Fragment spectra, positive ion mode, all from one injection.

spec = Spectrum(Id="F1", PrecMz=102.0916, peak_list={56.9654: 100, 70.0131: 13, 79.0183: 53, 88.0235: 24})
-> Best ion formula, uncertain: C5H12NO+. The call may need more than this one scan. Much of the strong signal is not assigned to this ion. Observed at 112 s.

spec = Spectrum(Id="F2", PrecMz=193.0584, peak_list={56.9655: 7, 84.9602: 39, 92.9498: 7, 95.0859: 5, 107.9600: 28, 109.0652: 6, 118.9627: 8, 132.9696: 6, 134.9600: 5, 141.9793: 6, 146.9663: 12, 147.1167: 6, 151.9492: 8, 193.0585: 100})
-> No formula scored well. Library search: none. Observed at 34 s.

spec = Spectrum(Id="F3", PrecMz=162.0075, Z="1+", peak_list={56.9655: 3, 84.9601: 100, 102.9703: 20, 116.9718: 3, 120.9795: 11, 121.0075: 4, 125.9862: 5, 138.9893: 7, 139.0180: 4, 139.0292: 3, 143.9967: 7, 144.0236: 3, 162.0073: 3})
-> Reads as inorganic or metal-containing ion. Observed at 70 s.

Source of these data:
Acquired on: Q Exactive Plus
Sample metadata: state: AL; method: C18 reverse phase, positive mode, Q Exactive Plus; setting: city: Pinson; extract: methanol/dichloromethane/ethyl acetate/acetonitrile 1:1:1:1; material: backyard soil
Dataset: Universtiy of Oklahoma USA soils 2019
